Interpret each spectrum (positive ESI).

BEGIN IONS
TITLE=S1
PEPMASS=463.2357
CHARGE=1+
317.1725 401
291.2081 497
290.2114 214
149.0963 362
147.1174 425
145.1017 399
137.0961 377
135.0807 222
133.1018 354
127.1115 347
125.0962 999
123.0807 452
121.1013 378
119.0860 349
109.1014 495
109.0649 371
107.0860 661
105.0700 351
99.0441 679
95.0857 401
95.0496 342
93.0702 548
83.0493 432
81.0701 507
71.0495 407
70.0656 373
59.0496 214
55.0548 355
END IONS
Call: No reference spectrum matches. Ranked ion formulas (unconfirmed): C24H36N2O5P+ 0.25. Fragments with one fitting formula: 149.0963 C10H13O+, 147.1174 C11H15+, 145.1017 C11H13+, 137.0961 C9H13O+, 135.0807 C9H11O+, 133.1018 C10H13+, 123.0807 C8H11O+, 119.0860 C9H11+, 109.1014 C8H13+, 109.0649 C7H9O+, 107.0860 C8H11+, 105.0700 C8H9+, 99.0441 C5H7O2+, 95.0857 C7H11+, 95.0496 C6H7O+, 93.0702 C7H9+, 83.0493 C5H7O+, 81.0701 C6H9+, 71.0495 C4H7O+, 70.0656 C4H8N+, 59.0496 C3H7O+, 55.0548 C4H7+. tR 4.7 min.

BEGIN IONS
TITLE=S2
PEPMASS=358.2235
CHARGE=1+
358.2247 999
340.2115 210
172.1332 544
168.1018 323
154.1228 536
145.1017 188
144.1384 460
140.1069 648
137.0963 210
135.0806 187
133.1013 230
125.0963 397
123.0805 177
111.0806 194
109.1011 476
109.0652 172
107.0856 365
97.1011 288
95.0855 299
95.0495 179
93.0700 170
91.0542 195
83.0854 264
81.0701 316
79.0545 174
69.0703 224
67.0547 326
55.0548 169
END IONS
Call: Best ion formula, uncertain: C18H32NO6+. Another ion of the same compound would help confirm this. tR 4.6 min.
Assigned peaks: 358.2247 C18H32NO6+ precursor; 340.2115 C18H30NO5+ (H2O lost); 172.1332 C9H18NO2+; 168.1018 C9H14NO2+; 154.1228 C9H16NO+; 145.1017 C11H13+; 144.1384 C8H18NO+; 140.1069 C8H14NO+; 137.0963 C9H13O+; 135.0806 C9H11O+; 133.1013 C10H13+; 123.0805 C8H11O+; 111.0806 C7H11O+; 109.1011 C8H13+; 109.0652 C7H9O+; 107.0856 C8H11+; 97.1011 C7H13+; 95.0855 C7H11+; 95.0495 C6H7O+; 93.0700 C7H9+; 91.0542 C7H7+; 83.0854 C6H11+; 81.0701 C6H9+; 79.0545 C6H7+; 69.0703 C5H9+; 67.0547 C5H7+; 55.0548 C4H7+

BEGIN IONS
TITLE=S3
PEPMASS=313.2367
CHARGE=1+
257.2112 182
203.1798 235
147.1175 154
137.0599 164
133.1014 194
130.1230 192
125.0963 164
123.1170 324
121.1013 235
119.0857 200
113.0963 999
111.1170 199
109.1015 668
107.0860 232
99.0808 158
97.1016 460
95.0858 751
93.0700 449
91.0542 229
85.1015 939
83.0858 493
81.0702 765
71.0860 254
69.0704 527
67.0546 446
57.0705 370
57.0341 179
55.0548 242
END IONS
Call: C18H33O4+; most likely C18H32O4 as [M+H]+. No structure assigned. tR 5.7 min.
Assigned peaks: 257.2112 C15H29O3+ (C3H4O lost); 203.1798 C15H23+; 147.1175 C11H15+; 137.0599 C8H9O2+; 133.1014 C10H13+; 123.1170 C9H15+; 119.0857 C9H11+; 113.0963 C7H13O+; 111.1170 C8H15+; 109.1015 C8H13+; 107.0860 C8H11+; 99.0808 C6H11O+; 97.1016 C7H13+; 95.0858 C7H11+; 93.0700 C7H9+; 91.0542 C7H7+; 85.1015 C6H13+; 83.0858 C6H11+; 81.0702 C6H9+; 71.0860 C5H11+; 69.0704 C5H9+; 67.0546 C5H7+; 57.0705 C4H9+; 57.0341 C3H5O+; 55.0548 C4H7+

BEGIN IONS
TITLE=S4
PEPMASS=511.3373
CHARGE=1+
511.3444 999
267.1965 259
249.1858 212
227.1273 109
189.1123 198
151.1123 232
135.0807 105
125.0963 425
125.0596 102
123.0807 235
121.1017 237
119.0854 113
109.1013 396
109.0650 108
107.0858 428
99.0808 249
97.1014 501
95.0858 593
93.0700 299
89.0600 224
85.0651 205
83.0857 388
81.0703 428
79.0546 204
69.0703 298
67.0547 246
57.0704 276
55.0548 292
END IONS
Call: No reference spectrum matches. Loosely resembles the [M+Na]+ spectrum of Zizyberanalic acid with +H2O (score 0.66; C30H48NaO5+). No formula scored well. Fragments with one fitting formula: 151.1123 C10H15O+, 135.0807 C9H11O+, 125.0596 C7H9O2+, 123.0807 C8H11O+, 119.0854 C9H11+, 109.1013 C8H13+, 109.0650 C7H9O+, 107.0858 C8H11+, 99.0808 C6H11O+, 97.1014 C7H13+, 95.0858 C7H11+, 93.0700 C7H9+, 89.0600 C4H9O2+, 85.0651 C5H9O+, 83.0857 C6H11+, 81.0703 C6H9+, 79.0546 C6H7+, 69.0703 C5H9+, 67.0547 C5H7+, 57.0704 C4H9+, 55.0548 C4H7+. tR 6.0 min.

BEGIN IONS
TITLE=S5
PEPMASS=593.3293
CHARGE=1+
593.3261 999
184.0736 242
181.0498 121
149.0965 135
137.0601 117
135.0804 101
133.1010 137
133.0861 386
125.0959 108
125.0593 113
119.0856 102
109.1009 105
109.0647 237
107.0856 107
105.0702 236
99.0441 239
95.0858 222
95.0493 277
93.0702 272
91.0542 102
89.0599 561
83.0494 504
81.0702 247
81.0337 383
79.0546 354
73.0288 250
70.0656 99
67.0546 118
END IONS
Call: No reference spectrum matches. No formula scored well. Fragments with one fitting formula: 149.0965 C10H13O+, 137.0601 C8H9O2+, 135.0804 C9H11O+, 133.1010 C10H13+, 133.0861 C6H13O3+, 119.0856 C9H11+, 109.1009 C8H13+, 109.0647 C7H9O+, 107.0856 C8H11+, 105.0702 C8H9+, 99.0441 C5H7O2+, 95.0858 C7H11+, 95.0493 C6H7O+, 93.0702 C7H9+, 91.0542 C7H7+, 89.0599 C4H9O2+, 83.0494 C5H7O+, 81.0702 C6H9+, 81.0337 C5H5O+, 79.0546 C6H7+, 73.0288 C3H5O2+, 70.0656 C4H8N+, 67.0546 C5H7+. tR 4.4 min.

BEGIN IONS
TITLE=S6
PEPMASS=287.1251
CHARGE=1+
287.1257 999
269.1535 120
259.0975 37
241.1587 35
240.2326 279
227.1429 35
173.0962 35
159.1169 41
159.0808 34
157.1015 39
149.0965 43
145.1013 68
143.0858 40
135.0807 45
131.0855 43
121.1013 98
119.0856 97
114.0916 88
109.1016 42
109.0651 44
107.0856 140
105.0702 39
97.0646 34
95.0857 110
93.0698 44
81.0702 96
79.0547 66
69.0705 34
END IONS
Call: C15H20NaO4+; most likely C15H20O4 as [M+Na]+. No structure assigned. tR 4.5 min.
Assigned peaks: 287.1257 C15H20NaO4+ precursor; 173.0962 C12H13O+; 159.1169 C12H15+; 159.0808 C11H11O+; 157.1015 C12H13+; 149.0965 C10H13O+; 145.1013 C11H13+; 143.0858 C11H11+; 135.0807 C9H11O+; 131.0855 C10H11+; 119.0856 C9H11+; 109.1016 C8H13+; 109.0651 C7H9O+; 107.0856 C8H11+; 105.0702 C8H9+; 97.0646 C6H9O+; 95.0857 C7H11+; 93.0698 C7H9+; 81.0702 C6H9+; 79.0547 C6H7+; 69.0705 C5H9+

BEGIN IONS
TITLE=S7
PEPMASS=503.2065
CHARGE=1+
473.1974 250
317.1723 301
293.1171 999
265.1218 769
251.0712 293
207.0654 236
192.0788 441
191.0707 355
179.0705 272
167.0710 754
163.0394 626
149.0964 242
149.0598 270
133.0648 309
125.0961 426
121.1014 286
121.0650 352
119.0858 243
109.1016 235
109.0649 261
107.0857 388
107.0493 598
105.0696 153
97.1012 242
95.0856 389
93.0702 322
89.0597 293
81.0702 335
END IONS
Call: Best ion formula, uncertain: C30H31O7+. tR 5.2 min.
Assigned peaks: 473.1974 C29H29O6+ (CH2O lost); 293.1171 C19H17O3+; 265.1218 C18H17O2+; 251.0712 C16H11O3+; 207.0654 C11H11O4+; 192.0788 C11H12O3+•; 191.0707 C11H11O3+; 179.0705 C10H11O3+; 167.0710 C9H11O3+; 163.0394 C9H7O3+; 149.0964 C10H13O+; 149.0598 C9H9O2+; 133.0648 C9H9O+; 121.0650 C8H9O+; 119.0858 C9H11+; 109.1016 C8H13+; 109.0649 C7H9O+; 107.0857 C8H11+; 107.0493 C7H7O+; 105.0696 C8H9+; 97.1012 C7H13+; 95.0856 C7H11+; 93.0702 C7H9+; 81.0702 C6H9+

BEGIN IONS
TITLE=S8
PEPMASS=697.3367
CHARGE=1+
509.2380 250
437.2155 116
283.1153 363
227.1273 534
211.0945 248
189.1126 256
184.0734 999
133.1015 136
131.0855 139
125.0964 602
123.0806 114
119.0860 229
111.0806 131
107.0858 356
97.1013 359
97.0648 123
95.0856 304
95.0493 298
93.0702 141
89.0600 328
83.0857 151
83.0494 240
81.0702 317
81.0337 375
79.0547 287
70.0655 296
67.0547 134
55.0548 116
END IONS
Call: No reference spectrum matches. No formula scored well. Fragments with one fitting formula: 133.1015 C10H13+, 131.0855 C10H11+, 123.0806 C8H11O+, 119.0860 C9H11+, 111.0806 C7H11O+, 107.0858 C8H11+, 97.1013 C7H13+, 97.0648 C6H9O+, 95.0856 C7H11+, 95.0493 C6H7O+, 93.0702 C7H9+, 89.0600 C4H9O2+, 83.0857 C6H11+, 83.0494 C5H7O+, 81.0702 C6H9+, 81.0337 C5H5O+, 79.0547 C6H7+, 70.0655 C4H8N+, 67.0547 C5H7+, 55.0548 C4H7+. tR 5.4 min.

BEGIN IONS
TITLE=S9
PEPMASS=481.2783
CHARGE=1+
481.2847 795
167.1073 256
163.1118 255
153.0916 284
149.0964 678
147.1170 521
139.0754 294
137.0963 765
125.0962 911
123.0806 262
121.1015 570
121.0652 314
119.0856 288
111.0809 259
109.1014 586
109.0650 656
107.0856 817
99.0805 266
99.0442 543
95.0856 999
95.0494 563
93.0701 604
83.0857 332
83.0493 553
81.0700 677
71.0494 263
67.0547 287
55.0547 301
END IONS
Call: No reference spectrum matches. Ranked ion formulas (unconfirmed): C26H41O8+ 0.46. Fragments with one fitting formula: 167.1073 C10H15O2+, 163.1118 C11H15O+, 153.0916 C9H13O2+, 149.0964 C10H13O+, 147.1170 C11H15+, 137.0963 C9H13O+, 123.0806 C8H11O+, 121.0652 C8H9O+, 119.0856 C9H11+, 111.0809 C7H11O+, 109.1014 C8H13+, 109.0650 C7H9O+, 107.0856 C8H11+, 99.0805 C6H11O+, 99.0442 C5H7O2+, 95.0856 C7H11+, 95.0494 C6H7O+, 93.0701 C7H9+, 83.0857 C6H11+, 83.0493 C5H7O+, 81.0700 C6H9+, 71.0494 C4H7O+, 67.0547 C5H7+, 55.0547 C4H7+. tR 4.9 min.

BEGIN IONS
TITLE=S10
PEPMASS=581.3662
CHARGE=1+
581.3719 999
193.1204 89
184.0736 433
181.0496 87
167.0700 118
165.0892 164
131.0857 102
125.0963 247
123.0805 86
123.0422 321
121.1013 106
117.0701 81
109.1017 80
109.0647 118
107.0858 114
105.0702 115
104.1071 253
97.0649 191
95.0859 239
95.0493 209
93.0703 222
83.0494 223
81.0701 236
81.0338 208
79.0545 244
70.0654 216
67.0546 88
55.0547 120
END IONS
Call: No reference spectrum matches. No formula scored well. Fragments with one fitting formula: 131.0857 C10H11+, 123.0805 C8H11O+, 117.0701 C9H9+, 109.1017 C8H13+, 109.0647 C7H9O+, 107.0858 C8H11+, 105.0702 C8H9+, 104.1071 C5H14NO+, 97.0649 C6H9O+, 95.0859 C7H11+, 95.0493 C6H7O+, 93.0703 C7H9+, 83.0494 C5H7O+, 81.0701 C6H9+, 81.0338 C5H5O+, 79.0545 C6H7+, 70.0654 C4H8N+, 67.0546 C5H7+, 55.0547 C4H7+. tR 4.6 min.

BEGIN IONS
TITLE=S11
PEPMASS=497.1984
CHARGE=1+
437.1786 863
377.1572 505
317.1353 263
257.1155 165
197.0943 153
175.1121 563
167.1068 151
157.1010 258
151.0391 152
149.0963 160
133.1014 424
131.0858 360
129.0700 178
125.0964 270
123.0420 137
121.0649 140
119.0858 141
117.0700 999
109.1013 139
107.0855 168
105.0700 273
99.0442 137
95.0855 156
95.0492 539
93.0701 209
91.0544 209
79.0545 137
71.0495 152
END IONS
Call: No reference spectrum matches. No formula scored well. Losses from the precursor: C2H4O2 to 437.1786, C6H12O6 to 317.1353. Fragments with one fitting formula: 157.1010 C12H13+, 149.0963 C10H13O+, 133.1014 C10H13+, 131.0858 C10H11+, 129.0700 C10H9+, 121.0649 C8H9O+, 119.0858 C9H11+, 117.0700 C9H9+, 109.1013 C8H13+, 107.0855 C8H11+, 105.0700 C8H9+, 99.0442 C5H7O2+, 95.0855 C7H11+, 95.0492 C6H7O+, 93.0701 C7H9+, 91.0544 C7H7+, 79.0545 C6H7+, 71.0495 C4H7O+. tR 4.5 min.

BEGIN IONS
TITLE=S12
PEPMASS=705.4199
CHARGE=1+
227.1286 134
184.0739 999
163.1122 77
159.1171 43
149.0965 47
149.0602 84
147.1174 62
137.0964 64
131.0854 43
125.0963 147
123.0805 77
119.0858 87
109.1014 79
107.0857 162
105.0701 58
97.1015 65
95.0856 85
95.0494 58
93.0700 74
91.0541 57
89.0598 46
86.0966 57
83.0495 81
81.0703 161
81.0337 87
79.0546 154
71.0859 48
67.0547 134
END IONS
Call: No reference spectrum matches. Ranked ion formulas (unconfirmed): C39H61O11+ 0.65. If right, neutral C39H60O11, [M+H]+. Under C39H61O11+: main product ions: 227.1286 C12H19O4+, 163.1122 C11H15O+, 159.1171 C12H15+, 149.0965 C10H13O+, 149.0602 C9H9O2+, 147.1174 C11H15+, 137.0964 C9H13O+, 131.0854 C10H11+, 123.0805 C8H11O+, 119.0858 C9H11+, 109.1014 C8H13+, 107.0857 C8H11+, 105.0701 C8H9+, 97.1015 C7H13+, 95.0856 C7H11+, 95.0494 C6H7O+, 93.0700 C7H9+, 91.0541 C7H7+, 83.0495 C5H7O+, 81.0703 C6H9+, 81.0337 C5H5O+, 79.0546 C6H7+, 71.0859 C5H11+, 67.0547 C5H7+. tR 5.8 min.

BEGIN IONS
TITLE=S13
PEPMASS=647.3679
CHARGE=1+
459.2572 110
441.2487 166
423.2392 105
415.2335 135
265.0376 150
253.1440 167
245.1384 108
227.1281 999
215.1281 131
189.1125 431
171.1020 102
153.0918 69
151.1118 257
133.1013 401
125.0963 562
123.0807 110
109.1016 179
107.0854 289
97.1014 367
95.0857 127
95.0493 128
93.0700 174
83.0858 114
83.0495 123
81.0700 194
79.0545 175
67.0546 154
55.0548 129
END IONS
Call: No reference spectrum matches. No formula scored well. Fragments with one fitting formula: 171.1020 C9H15O3+, 153.0918 C9H13O2+, 151.1118 C10H15O+, 133.1013 C10H13+, 123.0807 C8H11O+, 109.1016 C8H13+, 107.0854 C8H11+, 97.1014 C7H13+, 95.0857 C7H11+, 95.0493 C6H7O+, 93.0700 C7H9+, 83.0858 C6H11+, 83.0495 C5H7O+, 81.0700 C6H9+, 79.0545 C6H7+, 67.0546 C5H7+, 55.0548 C4H7+. tR 5.4 min.

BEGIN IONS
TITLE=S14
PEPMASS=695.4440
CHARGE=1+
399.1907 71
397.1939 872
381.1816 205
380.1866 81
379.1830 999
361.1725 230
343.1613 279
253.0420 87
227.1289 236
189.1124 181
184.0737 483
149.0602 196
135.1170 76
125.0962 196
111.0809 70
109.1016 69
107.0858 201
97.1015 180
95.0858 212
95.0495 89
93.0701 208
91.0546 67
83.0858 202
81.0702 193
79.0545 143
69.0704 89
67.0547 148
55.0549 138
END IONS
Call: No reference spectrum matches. Ranked ion formulas (unconfirmed): C42H64O6P+ 0.22. Fragments with one fitting formula: 135.1170 C10H15+, 111.0809 C7H11O+, 109.1016 C8H13+, 107.0858 C8H11+, 97.1015 C7H13+, 95.0858 C7H11+, 95.0495 C6H7O+, 93.0701 C7H9+, 91.0546 C7H7+, 83.0858 C6H11+, 81.0702 C6H9+, 79.0545 C6H7+, 69.0704 C5H9+, 67.0547 C5H7+, 55.0549 C4H7+. tR 5.8 min.

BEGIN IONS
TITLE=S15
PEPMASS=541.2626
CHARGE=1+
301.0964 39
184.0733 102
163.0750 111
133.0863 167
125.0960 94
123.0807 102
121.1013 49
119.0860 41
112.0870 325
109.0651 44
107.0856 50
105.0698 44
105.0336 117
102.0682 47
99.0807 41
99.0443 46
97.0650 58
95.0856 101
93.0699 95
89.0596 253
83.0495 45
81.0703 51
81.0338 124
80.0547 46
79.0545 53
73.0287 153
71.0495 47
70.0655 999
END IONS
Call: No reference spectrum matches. No formula scored well. Fragments with one fitting formula: 133.0863 C6H13O3+, 123.0807 C8H11O+, 112.0870 C5H10N3+, 97.0650 C6H9O+, 95.0856 C7H11+, 93.0699 C7H9+, 89.0596 C4H9O2+, 81.0703 C6H9+, 81.0338 C5H5O+, 79.0545 C6H7+, 73.0287 C3H5O2+, 70.0655 C4H8N+. tR 4.3 min.

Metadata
Mass spectrometer: Q Exactive
Method: C18 RP-UHPLC Q Exactive positive
Run type: blank
Title: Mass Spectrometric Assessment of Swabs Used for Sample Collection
